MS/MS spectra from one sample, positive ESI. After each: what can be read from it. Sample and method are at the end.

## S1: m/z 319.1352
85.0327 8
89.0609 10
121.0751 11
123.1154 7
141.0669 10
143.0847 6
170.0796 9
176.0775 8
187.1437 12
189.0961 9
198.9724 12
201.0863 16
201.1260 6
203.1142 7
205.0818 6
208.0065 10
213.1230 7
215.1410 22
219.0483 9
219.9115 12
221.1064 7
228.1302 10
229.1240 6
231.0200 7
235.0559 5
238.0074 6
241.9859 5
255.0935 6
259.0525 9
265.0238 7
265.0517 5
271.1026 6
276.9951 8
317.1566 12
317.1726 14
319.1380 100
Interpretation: By mass alone: 143.0847 C11H11+, 121.0751 C7H9N2+. Eluted at 0.6 min.

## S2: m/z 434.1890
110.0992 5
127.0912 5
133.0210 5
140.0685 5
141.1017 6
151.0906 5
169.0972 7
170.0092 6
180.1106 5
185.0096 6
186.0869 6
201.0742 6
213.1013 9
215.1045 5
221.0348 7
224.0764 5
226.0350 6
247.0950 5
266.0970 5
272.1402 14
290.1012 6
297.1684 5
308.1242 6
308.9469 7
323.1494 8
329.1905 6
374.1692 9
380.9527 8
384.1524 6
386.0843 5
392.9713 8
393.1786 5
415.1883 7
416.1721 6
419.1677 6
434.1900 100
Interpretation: Ion formula probably C25H28N3O2S+. This scan alone may not settle the call. Eluted at 0.6 min.

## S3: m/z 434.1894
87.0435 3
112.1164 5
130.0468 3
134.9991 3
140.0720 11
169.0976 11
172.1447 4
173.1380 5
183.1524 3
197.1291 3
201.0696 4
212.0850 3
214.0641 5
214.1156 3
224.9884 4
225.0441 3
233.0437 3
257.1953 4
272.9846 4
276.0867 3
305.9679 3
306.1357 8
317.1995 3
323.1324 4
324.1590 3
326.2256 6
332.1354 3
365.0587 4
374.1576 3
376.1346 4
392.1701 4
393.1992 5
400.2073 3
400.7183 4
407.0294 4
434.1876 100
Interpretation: Ion formula probably C25H28N3O2S+. This scan alone may not settle the call. Eluted at 0.6 min.

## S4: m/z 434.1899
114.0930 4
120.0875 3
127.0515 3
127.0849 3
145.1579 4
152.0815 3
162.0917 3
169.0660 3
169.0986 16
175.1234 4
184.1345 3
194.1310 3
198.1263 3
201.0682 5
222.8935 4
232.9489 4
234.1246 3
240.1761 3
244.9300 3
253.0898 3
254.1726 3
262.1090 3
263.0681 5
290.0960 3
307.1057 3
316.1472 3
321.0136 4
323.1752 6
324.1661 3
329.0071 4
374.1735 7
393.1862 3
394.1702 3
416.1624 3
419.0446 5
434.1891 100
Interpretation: Ion formula probably C25H28N3O2S+. This scan alone may not settle the call. Eluted at 0.6 min.

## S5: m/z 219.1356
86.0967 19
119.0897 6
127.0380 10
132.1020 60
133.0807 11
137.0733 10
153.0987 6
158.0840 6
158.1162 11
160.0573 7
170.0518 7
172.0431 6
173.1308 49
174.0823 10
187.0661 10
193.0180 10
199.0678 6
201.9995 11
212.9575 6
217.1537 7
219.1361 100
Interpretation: Mass differences fit CH2O2 to 173.1308. By mass alone: 132.1020 C6H14NO2+, 86.0967 C5H12N+. Often a marker: 86.0967 (leucine or isoleucine immonium); isomers are possible. Eluted at 0.7 min.

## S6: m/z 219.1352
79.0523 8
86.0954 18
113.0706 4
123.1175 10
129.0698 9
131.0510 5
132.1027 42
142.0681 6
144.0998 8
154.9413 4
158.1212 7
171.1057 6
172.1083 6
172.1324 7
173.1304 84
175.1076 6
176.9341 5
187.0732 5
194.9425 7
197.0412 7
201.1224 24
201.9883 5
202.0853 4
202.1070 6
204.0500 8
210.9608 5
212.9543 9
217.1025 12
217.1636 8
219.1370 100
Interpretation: Mass differences fit CH2O2 to 173.1304. By mass alone: 132.1027 C6H14NO2+, 123.1175 C9H15+, 86.0954 C5H12N+. Often a marker: 86.0954 (leucine or isoleucine immonium); isomers are possible. Eluted at 0.7 min.

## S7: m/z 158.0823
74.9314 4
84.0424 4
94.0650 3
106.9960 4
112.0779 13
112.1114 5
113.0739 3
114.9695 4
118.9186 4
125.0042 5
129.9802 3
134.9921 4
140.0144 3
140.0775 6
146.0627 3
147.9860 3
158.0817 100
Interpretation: Ion formula probably C7H12NO3+. This scan alone may not settle the call. Eluted at 0.7 min.

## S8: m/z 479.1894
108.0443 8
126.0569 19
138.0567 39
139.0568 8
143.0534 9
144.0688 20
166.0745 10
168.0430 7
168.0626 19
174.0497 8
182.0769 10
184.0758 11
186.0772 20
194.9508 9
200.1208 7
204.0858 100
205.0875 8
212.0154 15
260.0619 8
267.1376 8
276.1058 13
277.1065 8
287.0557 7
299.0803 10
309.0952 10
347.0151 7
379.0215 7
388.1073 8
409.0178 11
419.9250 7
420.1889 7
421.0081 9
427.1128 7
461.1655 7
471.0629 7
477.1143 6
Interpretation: Ion formula probably C19H31N2O12+. Eluted at 0.7 min.
Peak formulas, by exact mass: 108.0443 = C6H6NO+ | 144.0688 = C9H8N2+• | 168.0430 = C11H6NO+ | 184.0758 = C12H10NO+ | 186.0772 = C11H10N2O+• | 204.0858 = C8H14NO5+ | 260.0619 = C6H14NO10+ | 267.1376 = C18H19O2+ | 276.1058 = C11H18NO7+
Candidates for C19H32N2O13 [M+H-H2O]+, with the chance of each: (NAG)(NAM)-None, CC(=O)NC1C(OC2C(CO)OC(O)C(NC(C)=O)C2OC(C)C(=O)O)OC(CO)C(O)C1O: 0.13 | none of these: 0.87

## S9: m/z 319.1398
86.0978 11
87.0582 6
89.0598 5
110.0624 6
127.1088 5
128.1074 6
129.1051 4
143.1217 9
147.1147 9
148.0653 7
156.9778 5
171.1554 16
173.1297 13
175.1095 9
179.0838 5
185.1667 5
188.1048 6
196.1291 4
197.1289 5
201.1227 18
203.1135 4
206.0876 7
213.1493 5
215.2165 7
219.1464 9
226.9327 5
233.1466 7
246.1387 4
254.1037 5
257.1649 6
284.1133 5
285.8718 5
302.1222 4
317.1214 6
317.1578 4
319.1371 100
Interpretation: Ion formula probably C15H19N4O4+. This scan alone may not settle the call. Eluted at 0.7 min.

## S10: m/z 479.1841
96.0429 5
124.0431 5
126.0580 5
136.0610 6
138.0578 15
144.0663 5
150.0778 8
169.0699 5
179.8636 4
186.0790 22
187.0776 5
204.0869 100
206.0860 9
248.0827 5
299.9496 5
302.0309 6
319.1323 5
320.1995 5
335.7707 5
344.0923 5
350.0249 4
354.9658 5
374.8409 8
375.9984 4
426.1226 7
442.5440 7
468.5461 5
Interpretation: Composition C19H31N2O12+; not identified further. Likely class: Organooxygen compounds. This scan alone may not settle the call. Eluted at 0.7 min.
Peak formulas, by exact mass: 136.0610 = C4H10NO4+ | 169.0699 = C5H13O6+ | 186.0790 = C11H10N2O+• | 204.0869 = C8H14NO5+ | 319.1323 = C9H23N2O10+
Candidates for C19H32N2O13 [M+H-H2O]+, with the chance of each: (NAG)(NAM)-None, CC(=O)NC1C(OC2C(CO)OC(O)C(NC(C)=O)C2OC(C)C(=O)O)OC(CO)C(O)C1O: 0.47 | beta-MurNAc-(1->4)-GlcpNAc, CC(=O)NC1C(O)OC(CO)C(OC2OC(CO)C(O)C(OC(C)C(=O)O)C2NC(C)=O)C1O: 0.03 | none of these: 0.50

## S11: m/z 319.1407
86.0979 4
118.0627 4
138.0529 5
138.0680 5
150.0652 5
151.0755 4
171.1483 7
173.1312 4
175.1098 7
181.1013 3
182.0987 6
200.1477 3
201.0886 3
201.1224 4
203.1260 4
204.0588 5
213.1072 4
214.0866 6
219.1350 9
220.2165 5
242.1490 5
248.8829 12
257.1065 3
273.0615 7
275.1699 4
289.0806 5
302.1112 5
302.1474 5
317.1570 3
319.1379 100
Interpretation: Ion formula probably C15H19N4O4+. This scan alone may not settle the call. Eluted at 0.8 min.

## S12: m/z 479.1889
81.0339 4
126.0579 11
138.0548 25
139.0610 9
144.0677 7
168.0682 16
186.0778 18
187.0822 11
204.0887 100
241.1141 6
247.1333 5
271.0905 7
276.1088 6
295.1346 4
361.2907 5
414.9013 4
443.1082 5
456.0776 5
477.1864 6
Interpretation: Ion C19H31N2O12+, likely [M+H]+ of C19H30N2O12; structure open. Eluted at 0.8 min.
Peak formulas, by exact mass: 81.0339 = C5H5O+ | 138.0548 = C7H8NO2+ | 168.0682 = C11H8N2+• | 186.0778 = C11H10N2O+• | 204.0887 = C11H12N2O2+• | 247.1333 = C15H19O3+ | 271.0905 = C11H15N2O6+ | 276.1088 = C11H18NO7+
Candidates, with the chance of each: (NAG)(NAM)-None, CC(=O)NC1C(OC2C(CO)OC(O)C(NC(C)=O)C2OC(C)C(=O)O)OC(CO)C(O)C1O as [M+H-H2O]+: 0.15 | (NAG)(anNAM)-None, CC(=O)NC1C(OC2C3COC(O3)C(NC(C)=O)C2OC(C)C(=O)O)OC(CO)C(O)C1O as [M+H]+: 0.05 | beta-MurNAc-(1->4)-GlcpNAc, CC(=O)NC1C(O)OC(CO)C(OC2OC(CO)C(O)C(OC(C)C(=O)O)C2NC(C)=O)C1O as [M+H-H2O]+: 0.04 | none of these: 0.76

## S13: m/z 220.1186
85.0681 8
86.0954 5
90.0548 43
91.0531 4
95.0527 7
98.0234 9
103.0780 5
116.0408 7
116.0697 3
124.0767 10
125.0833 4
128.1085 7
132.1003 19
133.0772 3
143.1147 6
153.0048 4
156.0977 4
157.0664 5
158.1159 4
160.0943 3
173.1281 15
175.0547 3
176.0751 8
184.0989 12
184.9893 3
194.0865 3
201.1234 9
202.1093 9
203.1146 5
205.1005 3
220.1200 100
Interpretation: By mass alone: 116.0697 C5H10NO2+, 90.0548 C3H8NO2+, 86.0954 C5H12N+. Eluted at 0.8 min.

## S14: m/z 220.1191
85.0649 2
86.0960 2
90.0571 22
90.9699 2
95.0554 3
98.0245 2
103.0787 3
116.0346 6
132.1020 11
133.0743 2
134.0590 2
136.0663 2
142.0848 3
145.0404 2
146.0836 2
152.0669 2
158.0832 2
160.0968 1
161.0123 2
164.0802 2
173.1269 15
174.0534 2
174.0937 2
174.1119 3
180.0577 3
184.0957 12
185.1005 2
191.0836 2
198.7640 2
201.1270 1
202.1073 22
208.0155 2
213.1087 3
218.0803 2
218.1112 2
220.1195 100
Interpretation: Mass differences fit H2O to 202.1073. By mass alone: 160.0968 C7H14NO3+, 132.1020 C6H14NO2+, 116.0346 C4H6NO3+, 86.0960 C5H12N+, 85.0649 C5H9O+. Eluted at 0.8 min.

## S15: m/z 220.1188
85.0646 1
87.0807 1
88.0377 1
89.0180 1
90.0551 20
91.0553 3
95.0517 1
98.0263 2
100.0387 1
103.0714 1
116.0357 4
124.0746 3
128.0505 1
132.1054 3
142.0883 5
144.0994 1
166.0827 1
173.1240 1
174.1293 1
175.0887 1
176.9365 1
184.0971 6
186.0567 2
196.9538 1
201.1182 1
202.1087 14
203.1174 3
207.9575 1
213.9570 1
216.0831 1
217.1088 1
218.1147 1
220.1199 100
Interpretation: Mass differences fit H2O to 202.1087, 2 H2O to 184.0971. By mass alone: 90.0551 C3H8NO2+, 87.0807 C5H11O+. Eluted at 0.8 min.

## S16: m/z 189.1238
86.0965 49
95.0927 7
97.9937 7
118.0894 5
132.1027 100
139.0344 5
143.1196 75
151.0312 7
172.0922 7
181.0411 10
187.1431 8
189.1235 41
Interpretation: Composition C8H17N2O3+; not identified further. This scan alone may not settle the call. Eluted at 0.8 min.

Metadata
Sample origin: Homo sapiens
Instrument: maXis
Study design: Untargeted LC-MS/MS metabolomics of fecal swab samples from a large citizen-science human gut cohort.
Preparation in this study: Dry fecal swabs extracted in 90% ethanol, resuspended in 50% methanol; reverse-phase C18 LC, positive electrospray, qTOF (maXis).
Material: feces
Clinical group: unhealthy (not otherwise specified)
Extract: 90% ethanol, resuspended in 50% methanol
Study: AmericanGut3K dataset
